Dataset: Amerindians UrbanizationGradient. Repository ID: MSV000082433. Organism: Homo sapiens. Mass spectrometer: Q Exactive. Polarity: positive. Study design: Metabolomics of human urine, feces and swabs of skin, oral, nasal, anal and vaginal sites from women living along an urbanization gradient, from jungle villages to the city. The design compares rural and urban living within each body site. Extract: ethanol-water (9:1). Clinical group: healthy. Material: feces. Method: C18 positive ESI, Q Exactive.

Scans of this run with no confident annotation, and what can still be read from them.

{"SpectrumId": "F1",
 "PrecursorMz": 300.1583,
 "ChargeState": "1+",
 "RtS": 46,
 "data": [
  {"mz": 58.0657, "intensity": 0.59, "ion": "C3H8N+ dimethyliminium"},
  {"mz": 59.0690, "intensity": 0.01},
  {"mz": 70.0654, "intensity": 0.02},
  {"mz": 72.0812, "intensity": 0.01},
  {"mz": 84.0809, "intensity": 0.01},
  {"mz": 86.0965, "intensity": 0.02},
  {"mz": 107.0492, "intensity": 0.14, "ion": "C7H7O+ hydroxybenzyl"},
  {"mz": 116.0707, "intensity": 0.02},
  {"mz": 119.0491, "intensity": 0.01},
  {"mz": 121.0649, "intensity": 0.03, "ion": "C8H9O+"},
  {"mz": 123.0442, "intensity": 0.02},
  {"mz": 137.0599, "intensity": 0.02},
  {"mz": 143.0493, "intensity": 0.01},
  {"mz": 145.0649, "intensity": 0.02},
  {"mz": 147.0809, "intensity": 0.01},
  {"mz": 157.1337, "intensity": 0.01},
  {"mz": 161.0599, "intensity": 0.06, "ion": "C10H9O2+"},
  {"mz": 163.0752, "intensity": 0.01},
  {"mz": 185.0462, "intensity": 0.01},
  {"mz": 187.0278, "intensity": 0.03},
  {"mz": 187.1078, "intensity": 0.01},
  {"mz": 205.0376, "intensity": 0.01},
  {"mz": 222.0760, "intensity": 0.01},
  {"mz": 237.0908, "intensity": 0.01},
  {"mz": 239.1054, "intensity": 0.01},
  {"mz": 255.1015, "intensity": 0.08, "ion": "C16H15O3+ (C2H7N lost)"},
  {"mz": 257.1175, "intensity": 0.03, "ion": "C16H17O3+ (C2H5N lost)"},
  {"mz": 282.1427, "intensity": 0.01},
  {"mz": 284.0921, "intensity": 0.01},
  {"mz": 285.0989, "intensity": 0.02},
  {"mz": 300.1583, "intensity": 1.00, "ion": "C18H22NO3+ (precursor)"}
]}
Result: [M]+ of C18H22NO3, probably C[N+]1(C)CCc2cc(O)c(O)cc2C1Cc1ccc(O)cc1. Class: Isoquinolines and derivatives.
Chance of each structure for C18H22NO3 [M]+: C[N+]1(C)CCc2cc(O)c(O)cc2C1Cc1ccc(O)cc1 0.74; not listed 0.26

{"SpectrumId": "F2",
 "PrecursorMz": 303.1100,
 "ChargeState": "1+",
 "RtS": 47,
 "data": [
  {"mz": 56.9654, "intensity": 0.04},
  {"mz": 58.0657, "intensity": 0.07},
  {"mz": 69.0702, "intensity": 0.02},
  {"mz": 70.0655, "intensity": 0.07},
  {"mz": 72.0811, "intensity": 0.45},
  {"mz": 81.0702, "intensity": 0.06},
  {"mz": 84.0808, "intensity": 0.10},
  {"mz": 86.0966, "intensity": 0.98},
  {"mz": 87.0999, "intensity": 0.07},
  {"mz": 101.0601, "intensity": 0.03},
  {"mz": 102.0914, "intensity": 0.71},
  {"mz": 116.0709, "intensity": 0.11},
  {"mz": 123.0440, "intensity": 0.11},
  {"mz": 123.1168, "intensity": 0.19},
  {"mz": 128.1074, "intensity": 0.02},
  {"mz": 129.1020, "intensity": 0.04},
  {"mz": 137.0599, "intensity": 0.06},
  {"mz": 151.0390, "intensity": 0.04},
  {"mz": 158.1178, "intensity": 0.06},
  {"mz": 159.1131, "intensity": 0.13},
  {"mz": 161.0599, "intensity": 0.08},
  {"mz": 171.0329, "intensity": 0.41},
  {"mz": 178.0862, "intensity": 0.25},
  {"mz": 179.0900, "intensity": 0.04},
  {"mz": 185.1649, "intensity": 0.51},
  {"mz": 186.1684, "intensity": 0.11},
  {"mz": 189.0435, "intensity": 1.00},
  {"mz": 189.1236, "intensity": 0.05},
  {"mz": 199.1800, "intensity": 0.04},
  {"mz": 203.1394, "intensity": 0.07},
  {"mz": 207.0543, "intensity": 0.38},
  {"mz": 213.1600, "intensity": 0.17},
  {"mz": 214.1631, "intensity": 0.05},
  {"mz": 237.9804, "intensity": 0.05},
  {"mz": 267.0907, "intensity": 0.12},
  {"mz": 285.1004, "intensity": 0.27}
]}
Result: Mass differences fit H2O to 285.1004. Fragments with one fitting formula: 159.1131 C7H15N2O2+, 158.1178 C8H16NO2+, 123.1168 C9H15+, 123.0440 C7H7O2+, 116.0709 C5H10NO2+, 102.0914 C5H12NO+, 86.0966 C5H12N+, 84.0808 C5H10N+, 81.0702 C6H9+, 72.0811 C4H10N+, 70.0655 C4H8N+, 58.0657 C3H8N+. Commonly read as 86.0966 (leucine or isoleucine immonium), though other structures fit.

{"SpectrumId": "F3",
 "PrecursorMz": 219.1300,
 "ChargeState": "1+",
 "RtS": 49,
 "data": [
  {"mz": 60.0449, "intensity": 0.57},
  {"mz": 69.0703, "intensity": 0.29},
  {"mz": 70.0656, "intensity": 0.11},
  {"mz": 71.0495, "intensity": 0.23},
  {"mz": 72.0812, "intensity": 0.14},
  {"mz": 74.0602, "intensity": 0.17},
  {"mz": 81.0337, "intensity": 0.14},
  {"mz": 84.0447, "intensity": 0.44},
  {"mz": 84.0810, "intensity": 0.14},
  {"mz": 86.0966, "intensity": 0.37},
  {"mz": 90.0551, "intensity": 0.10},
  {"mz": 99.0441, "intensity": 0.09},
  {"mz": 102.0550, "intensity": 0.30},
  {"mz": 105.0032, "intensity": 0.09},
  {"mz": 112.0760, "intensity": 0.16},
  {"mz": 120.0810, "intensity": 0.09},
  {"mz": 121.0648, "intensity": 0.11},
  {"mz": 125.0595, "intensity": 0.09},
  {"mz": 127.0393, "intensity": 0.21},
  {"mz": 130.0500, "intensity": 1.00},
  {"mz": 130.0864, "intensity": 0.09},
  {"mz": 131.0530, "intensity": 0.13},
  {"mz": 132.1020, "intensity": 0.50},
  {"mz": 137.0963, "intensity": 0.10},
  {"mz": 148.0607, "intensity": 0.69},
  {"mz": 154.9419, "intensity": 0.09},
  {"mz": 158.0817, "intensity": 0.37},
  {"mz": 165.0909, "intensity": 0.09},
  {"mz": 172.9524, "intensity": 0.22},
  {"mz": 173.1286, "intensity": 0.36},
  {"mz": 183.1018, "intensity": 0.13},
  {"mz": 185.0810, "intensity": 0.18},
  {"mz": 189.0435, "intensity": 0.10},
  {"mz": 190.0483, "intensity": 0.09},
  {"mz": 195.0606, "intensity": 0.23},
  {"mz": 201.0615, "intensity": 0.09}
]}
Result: No annotation.

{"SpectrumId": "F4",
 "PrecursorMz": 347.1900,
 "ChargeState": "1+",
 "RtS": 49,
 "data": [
  {"mz": 60.0449, "intensity": 0.31, "ion": "C2H6NO+"},
  {"mz": 70.0656, "intensity": 0.16, "ion": "C4H8N+"},
  {"mz": 72.0811, "intensity": 0.72, "ion": "C4H10N+"},
  {"mz": 74.0604, "intensity": 0.32, "ion": "C3H8NO+"},
  {"mz": 84.0447, "intensity": 0.22, "ion": "C4H6NO+"},
  {"mz": 84.0810, "intensity": 0.31, "ion": "C5H10N+"},
  {"mz": 86.0965, "intensity": 1.00, "ion": "C5H12N+"},
  {"mz": 87.0555, "intensity": 0.20, "ion": "C3H7N2O+"},
  {"mz": 105.0654, "intensity": 0.32, "ion": "C3H9N2O2+"},
  {"mz": 116.0707, "intensity": 0.18, "ion": "C5H10NO2+"},
  {"mz": 126.0555, "intensity": 0.09, "ion": "C6H8NO2+"},
  {"mz": 129.0660, "intensity": 0.21, "ion": "C5H9N2O2+"},
  {"mz": 129.1022, "intensity": 0.08, "ion": "C6H13N2O+"},
  {"mz": 130.0864, "intensity": 0.09, "ion": "C6H12NO2+"},
  {"mz": 132.1020, "intensity": 0.22, "ion": "C6H14NO2+"},
  {"mz": 143.0818, "intensity": 0.19, "ion": "C6H11N2O2+"},
  {"mz": 167.0818, "intensity": 1.00, "ion": "C8H11N2O2+"},
  {"mz": 171.0764, "intensity": 0.41, "ion": "C7H11N2O3+"},
  {"mz": 185.1651, "intensity": 0.47, "ion": "C10H21N2O+"},
  {"mz": 188.1030, "intensity": 0.39, "ion": "C7H14N3O3+"},
  {"mz": 189.0438, "intensity": 0.10},
  {"mz": 189.0875, "intensity": 0.22, "ion": "C7H13N2O4+"},
  {"mz": 197.1288, "intensity": 0.07, "ion": "C10H17N2O2+"},
  {"mz": 198.0867, "intensity": 0.10, "ion": "C8H12N3O3+"},
  {"mz": 201.1245, "intensity": 0.08},
  {"mz": 207.0549, "intensity": 0.10},
  {"mz": 213.1594, "intensity": 0.08, "ion": "C11H21N2O2+"},
  {"mz": 215.0374, "intensity": 0.16},
  {"mz": 215.0582, "intensity": 0.14},
  {"mz": 216.0982, "intensity": 0.58, "ion": "C8H14N3O4+"},
  {"mz": 217.0819, "intensity": 0.08, "ion": "C8H13N2O5+"},
  {"mz": 243.1342, "intensity": 0.21, "ion": "C11H19N2O4+"},
  {"mz": 258.1131, "intensity": 0.11},
  {"mz": 273.1234, "intensity": 0.08},
  {"mz": 284.1603, "intensity": 0.18, "ion": "C13H22N3O4+ (CH5NO2 lost)"},
  {"mz": 329.1816, "intensity": 0.24, "ion": "C14H25N4O5+ (H2O lost)"}
]}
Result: Tentatively Ser-Gln-Ile, CCC(C)C(NC(=O)C(CCC(N)=O)NC(=O)C(N)CO)C(=O)O or a related isomer (C14H26N4O6, [M+H]+).
Chance of each structure for C14H26N4O6 [M+H]+: Ser-Gln-Ile, CCC(C)C(NC(=O)C(CCC(N)=O)NC(=O)C(N)CO)C(=O)O 0.12; Gln-Ser-Ile, CCC(C)C(NC(=O)C(CO)NC(=O)C(N)CCC(N)=O)C(=O)O 0.05; Ser-Gln-Leu, CC(C)CC(NC(=O)C(CCC(N)=O)NC(=O)C(N)CO)C(=O)O 0.04; Gln-Ser-Leu, CC(C)CC(NC(=O)C(CO)NC(=O)C(N)CCC(N)=O)C(=O)O 0.03; not listed 0.76

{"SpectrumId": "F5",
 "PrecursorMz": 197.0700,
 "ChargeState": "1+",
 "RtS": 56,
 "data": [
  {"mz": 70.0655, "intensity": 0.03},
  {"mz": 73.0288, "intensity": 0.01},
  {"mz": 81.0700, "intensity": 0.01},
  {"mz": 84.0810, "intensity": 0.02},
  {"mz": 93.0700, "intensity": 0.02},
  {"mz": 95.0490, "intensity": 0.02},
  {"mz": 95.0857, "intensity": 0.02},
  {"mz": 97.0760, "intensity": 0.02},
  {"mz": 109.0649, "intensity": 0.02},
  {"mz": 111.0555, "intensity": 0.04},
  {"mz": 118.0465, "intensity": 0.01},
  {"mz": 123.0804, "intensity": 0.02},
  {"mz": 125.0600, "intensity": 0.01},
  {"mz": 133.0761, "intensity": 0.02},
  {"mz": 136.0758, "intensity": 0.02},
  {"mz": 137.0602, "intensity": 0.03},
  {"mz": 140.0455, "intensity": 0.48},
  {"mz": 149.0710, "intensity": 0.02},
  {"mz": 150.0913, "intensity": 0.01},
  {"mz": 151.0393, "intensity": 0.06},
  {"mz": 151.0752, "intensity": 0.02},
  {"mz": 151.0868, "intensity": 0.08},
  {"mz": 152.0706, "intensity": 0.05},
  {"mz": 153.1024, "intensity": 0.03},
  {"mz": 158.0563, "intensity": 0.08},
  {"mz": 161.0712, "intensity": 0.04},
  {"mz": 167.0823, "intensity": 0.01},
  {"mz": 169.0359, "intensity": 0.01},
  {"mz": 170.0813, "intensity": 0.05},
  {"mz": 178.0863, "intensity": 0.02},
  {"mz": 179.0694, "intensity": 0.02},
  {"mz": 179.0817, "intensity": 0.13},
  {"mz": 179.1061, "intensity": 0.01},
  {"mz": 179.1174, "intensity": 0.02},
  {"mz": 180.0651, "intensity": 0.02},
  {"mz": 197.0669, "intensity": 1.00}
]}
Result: Fragments with one fitting formula: 152.0706 C8H10NO2+, 137.0602 C8H9O2+, 70.0655 C4H8N+.

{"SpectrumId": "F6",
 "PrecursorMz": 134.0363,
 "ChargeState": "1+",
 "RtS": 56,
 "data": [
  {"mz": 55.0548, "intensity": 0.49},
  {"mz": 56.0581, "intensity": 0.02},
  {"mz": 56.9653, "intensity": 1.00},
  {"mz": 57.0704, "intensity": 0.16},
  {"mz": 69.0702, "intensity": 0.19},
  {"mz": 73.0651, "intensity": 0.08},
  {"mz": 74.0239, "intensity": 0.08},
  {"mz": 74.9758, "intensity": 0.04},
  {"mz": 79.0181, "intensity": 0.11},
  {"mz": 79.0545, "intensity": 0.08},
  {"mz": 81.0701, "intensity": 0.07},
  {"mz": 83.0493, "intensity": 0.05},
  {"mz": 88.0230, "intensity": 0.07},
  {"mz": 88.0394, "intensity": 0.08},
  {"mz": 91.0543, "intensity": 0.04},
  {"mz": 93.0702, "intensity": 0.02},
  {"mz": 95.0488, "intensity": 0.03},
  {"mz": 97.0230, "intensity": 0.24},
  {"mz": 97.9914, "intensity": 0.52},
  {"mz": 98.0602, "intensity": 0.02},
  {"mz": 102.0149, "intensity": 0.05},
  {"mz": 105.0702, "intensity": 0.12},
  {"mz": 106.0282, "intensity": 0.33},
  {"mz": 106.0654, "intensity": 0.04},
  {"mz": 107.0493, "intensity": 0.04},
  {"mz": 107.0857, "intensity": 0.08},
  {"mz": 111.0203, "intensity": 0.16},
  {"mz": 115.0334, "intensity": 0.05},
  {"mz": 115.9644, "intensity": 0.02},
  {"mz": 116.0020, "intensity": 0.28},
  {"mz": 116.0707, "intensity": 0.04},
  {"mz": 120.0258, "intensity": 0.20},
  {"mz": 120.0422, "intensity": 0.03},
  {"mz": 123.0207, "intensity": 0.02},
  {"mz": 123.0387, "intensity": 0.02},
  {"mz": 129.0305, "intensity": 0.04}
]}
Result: Fragments with one fitting formula: 83.0493 C5H7O+, 79.0181 C5H3O+, 73.0651 C4H9O+, 69.0702 C5H9+, 57.0704 C4H9+, 55.0548 C4H7+.

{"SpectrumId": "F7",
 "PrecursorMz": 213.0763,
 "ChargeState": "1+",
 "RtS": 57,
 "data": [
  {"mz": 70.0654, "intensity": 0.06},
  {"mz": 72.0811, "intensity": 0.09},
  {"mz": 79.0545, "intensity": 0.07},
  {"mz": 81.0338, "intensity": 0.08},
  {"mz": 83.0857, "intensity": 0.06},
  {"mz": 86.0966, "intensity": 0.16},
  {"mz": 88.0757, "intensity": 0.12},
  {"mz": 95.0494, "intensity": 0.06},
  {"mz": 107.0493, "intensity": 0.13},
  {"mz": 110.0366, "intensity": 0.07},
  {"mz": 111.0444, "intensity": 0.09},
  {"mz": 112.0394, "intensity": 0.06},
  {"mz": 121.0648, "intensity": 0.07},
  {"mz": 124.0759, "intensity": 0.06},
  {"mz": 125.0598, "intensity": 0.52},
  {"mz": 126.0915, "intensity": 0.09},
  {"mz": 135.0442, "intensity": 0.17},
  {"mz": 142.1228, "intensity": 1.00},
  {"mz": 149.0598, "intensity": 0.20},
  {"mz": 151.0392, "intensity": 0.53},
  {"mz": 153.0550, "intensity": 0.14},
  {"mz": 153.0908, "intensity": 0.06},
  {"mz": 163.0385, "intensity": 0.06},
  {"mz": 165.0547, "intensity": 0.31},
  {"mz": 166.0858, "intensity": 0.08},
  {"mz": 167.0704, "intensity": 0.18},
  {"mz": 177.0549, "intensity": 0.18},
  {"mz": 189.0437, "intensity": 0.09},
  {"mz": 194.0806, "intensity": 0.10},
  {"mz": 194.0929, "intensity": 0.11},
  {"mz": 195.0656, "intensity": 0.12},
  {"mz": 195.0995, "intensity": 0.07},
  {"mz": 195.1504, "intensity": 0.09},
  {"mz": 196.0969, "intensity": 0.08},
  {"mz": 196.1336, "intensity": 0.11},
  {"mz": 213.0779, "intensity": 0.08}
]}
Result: Mass differences fit 2 H2O to 177.0549, CH2O2 to 167.0704, C2H4O2 to 153.0550, CH2O2 + H2O to 149.0598. Fragments with one fitting formula: 153.0550 C8H9O3+, 125.0598 C7H9O2+, 121.0648 C8H9O+, 111.0444 C6H7O2+, 107.0493 C7H7O+, 95.0494 C6H7O+, 83.0857 C6H11+, 81.0338 C5H5O+, 79.0545 C6H7+, 70.0654 C4H8N+.

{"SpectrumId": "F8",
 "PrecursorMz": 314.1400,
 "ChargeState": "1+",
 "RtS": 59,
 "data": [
  {"mz": 58.0656, "intensity": 0.04, "ion": "C3H8N+"},
  {"mz": 70.0655, "intensity": 0.10, "ion": "C4H8N+"},
  {"mz": 72.0811, "intensity": 0.13, "ion": "C4H10N+"},
  {"mz": 81.0337, "intensity": 0.03, "ion": "C5H5O+"},
  {"mz": 84.0808, "intensity": 0.06, "ion": "C5H10N+"},
  {"mz": 86.0964, "intensity": 0.04, "ion": "C5H12N+"},
  {"mz": 100.0757, "intensity": 0.05, "ion": "C5H10NO+"},
  {"mz": 101.0597, "intensity": 0.04, "ion": "C5H9O2+"},
  {"mz": 116.0706, "intensity": 0.13, "ion": "C5H10NO2+"},
  {"mz": 123.0439, "intensity": 0.05, "ion": "C7H7O2+"},
  {"mz": 136.0757, "intensity": 0.03, "ion": "C8H10NO+"},
  {"mz": 137.0597, "intensity": 0.02, "ion": "C8H9O2+"},
  {"mz": 149.0599, "intensity": 0.01, "ion": "C9H9O2+"},
  {"mz": 151.0390, "intensity": 0.03, "ion": "C8H7O3+"},
  {"mz": 164.0708, "intensity": 0.04, "ion": "C9H10NO2+"},
  {"mz": 168.0772, "intensity": 0.05, "ion": "C9H12O3+•"},
  {"mz": 171.1490, "intensity": 0.08},
  {"mz": 176.0707, "intensity": 0.09, "ion": "C10H10NO2+"},
  {"mz": 183.0999, "intensity": 0.02},
  {"mz": 190.0861, "intensity": 0.04, "ion": "C11H12NO2+"},
  {"mz": 192.1022, "intensity": 0.02, "ion": "C11H14NO2+"},
  {"mz": 199.1443, "intensity": 0.02},
  {"mz": 214.0824, "intensity": 0.04},
  {"mz": 215.1395, "intensity": 0.03},
  {"mz": 223.0756, "intensity": 0.05, "ion": "C15H11O2+ (C3H9NO2 lost)"},
  {"mz": 236.0925, "intensity": 0.03, "ion": "C12H14NO4+ (C6H6 lost)"},
  {"mz": 237.0928, "intensity": 0.03},
  {"mz": 251.0702, "intensity": 0.11, "ion": "C16H11O3+ (C2H9NO lost)"},
  {"mz": 260.0908, "intensity": 0.01, "ion": "C14H14NO4+ (C4H6 lost)"},
  {"mz": 265.0860, "intensity": 0.02, "ion": "C17H13O3+ (CH7NO lost)"},
  {"mz": 267.0528, "intensity": 0.03},
  {"mz": 268.1648, "intensity": 0.05},
  {"mz": 269.0812, "intensity": 0.04, "ion": "C16H13O4+ (C2H7N lost)"},
  {"mz": 278.1033, "intensity": 0.03},
  {"mz": 283.0961, "intensity": 0.24, "ion": "C17H15O4+ (CH5N lost)"},
  {"mz": 314.1382, "intensity": 1.00, "ion": "C18H20NO4+ (precursor)"}
]}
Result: Best ion formula, uncertain: C18H20NO4+. The call may need more than this one scan.
Chance of each structure for C18H19NO4 [M+H]+: Coumarin 314, CCOC(=O)c1cc2cc3c4c(c2oc1=O)CCCN4CCC3 0.41; not listed 0.59
